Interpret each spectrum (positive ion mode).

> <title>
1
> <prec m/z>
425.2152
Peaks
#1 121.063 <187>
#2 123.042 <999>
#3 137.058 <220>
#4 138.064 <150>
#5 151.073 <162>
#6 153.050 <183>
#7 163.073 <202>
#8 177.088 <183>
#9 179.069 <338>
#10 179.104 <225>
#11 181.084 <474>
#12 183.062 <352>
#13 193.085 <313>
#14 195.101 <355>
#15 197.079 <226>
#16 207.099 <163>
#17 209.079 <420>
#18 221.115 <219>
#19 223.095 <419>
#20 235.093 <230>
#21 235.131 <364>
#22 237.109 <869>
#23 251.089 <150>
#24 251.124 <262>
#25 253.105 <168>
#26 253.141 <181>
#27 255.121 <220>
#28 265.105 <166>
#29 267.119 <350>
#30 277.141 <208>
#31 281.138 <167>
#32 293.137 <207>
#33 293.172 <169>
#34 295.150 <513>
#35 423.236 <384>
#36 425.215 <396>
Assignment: Ion C20H34NaO8+, likely [M+Na]+ of C20H34O8; structure open. Eluted at 13.0 min.
Fragment ions: m/z 121.063 C6H10NaO+; m/z 151.073 C7H12NaO2+; m/z 163.073 C8H12NaO2+; m/z 177.088 C9H14NaO2+; m/z 179.104 C9H16NaO2+; m/z 207.099 C10H16NaO3+; m/z 221.115 C11H18NaO3+; m/z 235.093 C11H16NaO4+; m/z 251.089 C11H16NaO5+; m/z 251.124 C12H20NaO4+; m/z 265.105 C12H18NaO5+; m/z 277.141 C14H22NaO4+; m/z 293.137 C14H22NaO5+; m/z 293.172 C15H26NaO4+; m/z 425.215 C20H34NaO8+ (precursor)

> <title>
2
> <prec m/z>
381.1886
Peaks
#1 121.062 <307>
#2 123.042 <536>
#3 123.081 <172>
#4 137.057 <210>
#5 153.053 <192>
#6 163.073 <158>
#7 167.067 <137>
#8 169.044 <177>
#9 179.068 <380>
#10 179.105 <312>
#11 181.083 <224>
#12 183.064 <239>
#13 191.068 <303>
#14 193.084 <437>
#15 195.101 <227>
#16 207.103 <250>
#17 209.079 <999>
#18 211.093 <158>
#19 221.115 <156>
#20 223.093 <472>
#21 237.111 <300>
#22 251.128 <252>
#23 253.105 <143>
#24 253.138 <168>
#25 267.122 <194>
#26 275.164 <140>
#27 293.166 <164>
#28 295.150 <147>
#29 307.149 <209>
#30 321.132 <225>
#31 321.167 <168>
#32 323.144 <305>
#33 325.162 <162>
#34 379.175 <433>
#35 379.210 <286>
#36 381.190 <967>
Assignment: Ion C18H30NaO7+, likely [M+Na]+ of C18H30O7; structure open. A better scan would help confirm this. Eluted at 13.1 min.
Fragment ions: m/z 121.062 C6H10NaO+; m/z 153.053 C6H10NaO3+; m/z 163.073 C8H12NaO2+; m/z 167.067 C7H12NaO3+; m/z 179.105 C9H16NaO2+; m/z 191.068 C9H12NaO3+; m/z 207.103 C12H15O3+; m/z 211.093 C9H16NaO4+; m/z 321.132 C15H22NaO6+ loss of C3H8O; m/z 321.167 C16H26NaO5+ loss of C2H4O2; m/z 323.144 C15H24NaO6+ loss of C3H6O; m/z 325.162 C15H26NaO6+ loss of C3H4O; m/z 381.190 C18H30NaO7+ (precursor)

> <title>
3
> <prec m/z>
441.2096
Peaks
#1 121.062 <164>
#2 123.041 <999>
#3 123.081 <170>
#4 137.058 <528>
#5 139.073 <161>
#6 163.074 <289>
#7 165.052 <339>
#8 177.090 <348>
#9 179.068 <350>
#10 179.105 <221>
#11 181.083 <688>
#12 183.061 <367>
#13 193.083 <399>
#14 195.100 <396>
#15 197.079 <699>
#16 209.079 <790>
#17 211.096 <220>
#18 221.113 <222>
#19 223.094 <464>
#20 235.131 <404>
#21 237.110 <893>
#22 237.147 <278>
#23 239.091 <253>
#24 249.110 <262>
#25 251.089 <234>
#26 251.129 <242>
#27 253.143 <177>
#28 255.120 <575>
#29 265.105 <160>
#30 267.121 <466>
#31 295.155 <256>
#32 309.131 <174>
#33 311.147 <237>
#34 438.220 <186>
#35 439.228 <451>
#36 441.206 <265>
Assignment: Ranked ion formulas (unconfirmed): C20H34NaO9+ (95% of fragment height). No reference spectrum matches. Eluted at 13.1 min.

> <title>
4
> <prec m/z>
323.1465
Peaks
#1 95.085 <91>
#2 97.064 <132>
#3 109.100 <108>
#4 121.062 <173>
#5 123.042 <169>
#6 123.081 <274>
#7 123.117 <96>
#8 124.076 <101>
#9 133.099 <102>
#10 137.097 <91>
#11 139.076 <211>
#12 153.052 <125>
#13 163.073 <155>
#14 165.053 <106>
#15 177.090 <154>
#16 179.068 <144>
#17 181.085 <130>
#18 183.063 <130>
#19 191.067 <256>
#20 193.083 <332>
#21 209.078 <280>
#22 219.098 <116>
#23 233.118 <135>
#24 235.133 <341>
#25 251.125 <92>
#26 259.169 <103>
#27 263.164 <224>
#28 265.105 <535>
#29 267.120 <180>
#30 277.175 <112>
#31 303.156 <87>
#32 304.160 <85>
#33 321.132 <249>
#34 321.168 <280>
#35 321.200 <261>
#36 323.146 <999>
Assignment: Tentative composition C15H24NaO6+. This spectrum alone may not be enough to confirm it. Eluted at 13.1 min.
Fragment ions: m/z 97.064 C6H9O+; m/z 121.062 C6H10NaO+; m/z 123.117 C9H15+; m/z 137.097 C9H13O+; m/z 139.076 C8H11O2+; m/z 153.052 C6H10NaO3+; m/z 163.073 C8H12NaO2+; m/z 177.090 C9H14NaO2+; m/z 191.067 C9H12NaO3+; m/z 219.098 C11H16NaO3+; m/z 251.125 C12H20NaO4+ loss of C3H4O2; m/z 323.146 C15H24NaO6+ (precursor)

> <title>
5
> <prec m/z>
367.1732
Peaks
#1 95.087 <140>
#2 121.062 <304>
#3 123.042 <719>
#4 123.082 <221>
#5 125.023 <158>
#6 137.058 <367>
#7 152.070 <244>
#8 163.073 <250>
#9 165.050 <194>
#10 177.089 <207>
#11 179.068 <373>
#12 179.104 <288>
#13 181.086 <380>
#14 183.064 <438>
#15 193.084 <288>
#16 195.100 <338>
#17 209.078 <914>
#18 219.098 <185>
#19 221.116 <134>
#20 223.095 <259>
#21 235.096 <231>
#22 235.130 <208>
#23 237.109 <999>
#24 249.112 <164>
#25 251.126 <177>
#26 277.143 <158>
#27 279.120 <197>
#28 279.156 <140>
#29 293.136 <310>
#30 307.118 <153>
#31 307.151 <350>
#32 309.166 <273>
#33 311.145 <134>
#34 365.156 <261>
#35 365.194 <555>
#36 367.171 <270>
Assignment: Tentative composition C17H28NaO7+. This spectrum alone may not be enough to confirm it. Eluted at 13.1 min.
Fragment ions: m/z 95.087 C7H11+; m/z 121.062 C6H10NaO+; m/z 125.023 C6H5O3+; m/z 163.073 C8H12NaO2+; m/z 177.089 C9H14NaO2+; m/z 179.104 C9H16NaO2+; m/z 219.098 C11H16NaO3+; m/z 221.116 C11H18NaO3+; m/z 235.096 C11H16NaO4+; m/z 235.130 C12H20NaO3+; m/z 251.126 C12H20NaO4+; m/z 279.120 C13H20NaO5+ loss of C4H8O2; m/z 279.156 C14H24NaO4+ loss of C3H4O3; m/z 307.118 C14H20NaO6+ loss of C3H8O; m/z 307.151 C15H24NaO5+ loss of C2H4O2; m/z 309.166 C15H26NaO5+ loss of C2H2O2; m/z 311.145 C14H24NaO6+ loss of C3H4O; m/z 367.171 C17H28NaO7+ (precursor)

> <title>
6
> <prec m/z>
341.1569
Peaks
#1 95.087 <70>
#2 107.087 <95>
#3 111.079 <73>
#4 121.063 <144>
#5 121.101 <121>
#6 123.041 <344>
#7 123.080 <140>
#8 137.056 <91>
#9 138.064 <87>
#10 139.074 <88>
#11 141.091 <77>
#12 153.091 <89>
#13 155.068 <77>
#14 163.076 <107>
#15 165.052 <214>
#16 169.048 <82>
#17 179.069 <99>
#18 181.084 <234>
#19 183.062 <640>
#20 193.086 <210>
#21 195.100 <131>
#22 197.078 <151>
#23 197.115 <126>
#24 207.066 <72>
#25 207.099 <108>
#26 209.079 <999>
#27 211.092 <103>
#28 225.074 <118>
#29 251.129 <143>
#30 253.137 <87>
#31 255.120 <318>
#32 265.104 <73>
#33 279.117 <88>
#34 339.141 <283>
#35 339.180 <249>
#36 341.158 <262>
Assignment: Tentative composition C15H26NaO7+. This spectrum alone may not be enough to confirm it. Eluted at 13.1 min.
Fragment ions: m/z 95.087 C7H11+; m/z 107.087 C8H11+; m/z 121.101 C9H13+; m/z 139.074 C6H12NaO2+; m/z 141.091 C8H13O2+; m/z 155.068 C6H12NaO3+; m/z 163.076 C10H11O2+; m/z 165.052 C7H10NaO3+; m/z 169.048 C6H10NaO4+; m/z 197.115 C9H18NaO3+; m/z 207.099 C10H16NaO3+; m/z 211.092 C9H16NaO4+; m/z 225.074 C9H14NaO5+; m/z 251.129 C14H19O4+ loss of CH7NaO3; m/z 265.104 C12H18NaO5+ loss of C3H8O2; m/z 341.158 C15H26NaO7+ (precursor)

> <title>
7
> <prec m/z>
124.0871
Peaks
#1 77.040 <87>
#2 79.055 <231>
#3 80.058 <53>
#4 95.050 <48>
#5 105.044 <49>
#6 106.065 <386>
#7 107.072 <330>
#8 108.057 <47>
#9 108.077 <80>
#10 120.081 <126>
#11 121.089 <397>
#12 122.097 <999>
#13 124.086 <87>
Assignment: Tentative composition C6H10N3+. A better scan would help confirm this. Much of the strong signal is not assigned to this ion. Eluted at 13.2 min.

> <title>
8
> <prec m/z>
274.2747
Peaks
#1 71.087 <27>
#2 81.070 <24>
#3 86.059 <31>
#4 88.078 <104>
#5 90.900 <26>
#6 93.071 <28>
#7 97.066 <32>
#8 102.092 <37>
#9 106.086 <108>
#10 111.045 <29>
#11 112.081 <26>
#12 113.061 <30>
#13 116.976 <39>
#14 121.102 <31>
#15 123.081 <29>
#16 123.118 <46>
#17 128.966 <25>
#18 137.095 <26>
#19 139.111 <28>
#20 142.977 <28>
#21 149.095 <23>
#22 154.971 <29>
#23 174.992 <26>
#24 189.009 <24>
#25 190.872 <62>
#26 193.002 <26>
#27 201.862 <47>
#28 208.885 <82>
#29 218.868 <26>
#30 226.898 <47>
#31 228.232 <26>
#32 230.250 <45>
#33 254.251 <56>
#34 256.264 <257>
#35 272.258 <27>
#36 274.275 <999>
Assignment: Tentative composition C16H36NO2+. Eluted at 13.2 min.
Fragment ions: m/z 71.087 C5H11+; m/z 81.070 C6H9+; m/z 86.059 C4H8NO+; m/z 93.071 C7H9+; m/z 97.066 C6H9O+; m/z 102.092 C5H12NO+; m/z 106.086 C4H12NO2+; m/z 121.102 C9H13+; m/z 123.118 C9H15+; m/z 139.111 C9H15O+; m/z 228.232 C14H30NO+ loss of C2H6O; m/z 230.250 C14H32NO+ loss of C2H4O; m/z 256.264 C16H34NO+ loss of H2O; m/z 274.275 C16H36NO2+ (precursor)
Chance of each structure: Palmitic acid, CCCCCCCCCCCCCCCC(=O)O as [M+NH4]+ (0.28); Lauryldiethanolamine, CCCCCCCCCCCCN(CCO)CCO as [M+H]+ (0.10); Methyl pentadecanoate, CCCCCCCCCCCCCCC(=O)OC as [M+NH4]+ (0.07); none of these (0.55)

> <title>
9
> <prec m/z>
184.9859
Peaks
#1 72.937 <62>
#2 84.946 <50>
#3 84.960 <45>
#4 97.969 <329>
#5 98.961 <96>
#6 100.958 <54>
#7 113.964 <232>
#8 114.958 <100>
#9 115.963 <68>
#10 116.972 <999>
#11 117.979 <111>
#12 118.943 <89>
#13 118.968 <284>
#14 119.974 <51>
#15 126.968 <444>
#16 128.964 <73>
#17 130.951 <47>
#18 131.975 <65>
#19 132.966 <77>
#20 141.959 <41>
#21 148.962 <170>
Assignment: Reads as inorganic or metal-containing ion. Eluted at 13.2 min.

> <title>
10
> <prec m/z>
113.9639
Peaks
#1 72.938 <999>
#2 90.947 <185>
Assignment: Probably not a sample metabolite as such: iron adduct ion, FeC2H4NO+. Eluted at 13.3 min.

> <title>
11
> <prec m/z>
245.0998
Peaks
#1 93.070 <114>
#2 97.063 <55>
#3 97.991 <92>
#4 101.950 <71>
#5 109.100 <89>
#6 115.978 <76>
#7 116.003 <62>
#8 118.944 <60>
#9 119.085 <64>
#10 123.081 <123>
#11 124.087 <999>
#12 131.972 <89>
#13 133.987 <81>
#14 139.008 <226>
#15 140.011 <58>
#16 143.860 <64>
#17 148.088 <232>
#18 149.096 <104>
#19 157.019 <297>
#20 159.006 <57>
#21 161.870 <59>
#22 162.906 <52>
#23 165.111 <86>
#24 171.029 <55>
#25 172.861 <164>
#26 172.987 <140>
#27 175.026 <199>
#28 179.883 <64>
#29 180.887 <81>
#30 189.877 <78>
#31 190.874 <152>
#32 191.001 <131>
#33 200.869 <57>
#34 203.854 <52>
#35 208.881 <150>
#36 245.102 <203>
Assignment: Tentatively 3-Isobutyl-1-methylxanthine, CC(C)Cn1c(=O)n(C)c(=O)c2[nH]cnc21 (C10H14N4O2, [M+Na]+). Eluted at 13.3 min.
Fragment ions: m/z 93.070 C7H9+; m/z 124.087 C6H10N3+; m/z 148.088 C8H10N3+ loss of C2H4NNaO2; m/z 171.029 C6H4N4NaO+ loss of C4H10O; m/z 245.102 C10H14N4NaO2+ (precursor)

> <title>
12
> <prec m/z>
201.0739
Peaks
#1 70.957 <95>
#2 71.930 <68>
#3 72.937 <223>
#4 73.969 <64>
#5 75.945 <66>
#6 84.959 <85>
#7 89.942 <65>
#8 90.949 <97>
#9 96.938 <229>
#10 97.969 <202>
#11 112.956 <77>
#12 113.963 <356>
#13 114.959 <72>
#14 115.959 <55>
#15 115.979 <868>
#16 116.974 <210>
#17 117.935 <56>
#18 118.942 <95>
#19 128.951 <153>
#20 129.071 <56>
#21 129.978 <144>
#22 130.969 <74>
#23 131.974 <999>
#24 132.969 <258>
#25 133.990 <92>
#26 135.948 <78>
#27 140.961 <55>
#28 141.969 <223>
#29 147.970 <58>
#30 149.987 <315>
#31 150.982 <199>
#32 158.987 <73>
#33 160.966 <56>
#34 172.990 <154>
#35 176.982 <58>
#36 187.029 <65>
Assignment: Reads as inorganic or metal-containing ion. Eluted at 13.4 min.

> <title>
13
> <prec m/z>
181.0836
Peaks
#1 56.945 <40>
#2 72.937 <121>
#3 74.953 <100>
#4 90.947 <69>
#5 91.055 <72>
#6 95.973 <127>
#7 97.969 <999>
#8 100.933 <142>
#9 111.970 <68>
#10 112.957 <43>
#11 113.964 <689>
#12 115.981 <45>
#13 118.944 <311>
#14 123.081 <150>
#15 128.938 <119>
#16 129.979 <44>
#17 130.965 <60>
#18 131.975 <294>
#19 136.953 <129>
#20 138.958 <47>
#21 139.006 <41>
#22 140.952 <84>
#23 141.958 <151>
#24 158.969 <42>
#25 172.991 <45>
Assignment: Reads as inorganic or metal-containing ion. Eluted at 13.4 min.

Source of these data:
Sample origin: Homo sapiens
Acquired on: maXis
Extract: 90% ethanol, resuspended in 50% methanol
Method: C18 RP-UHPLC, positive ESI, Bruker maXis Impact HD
Material: feces (swab extract)
Data set: feeding study
MassIVE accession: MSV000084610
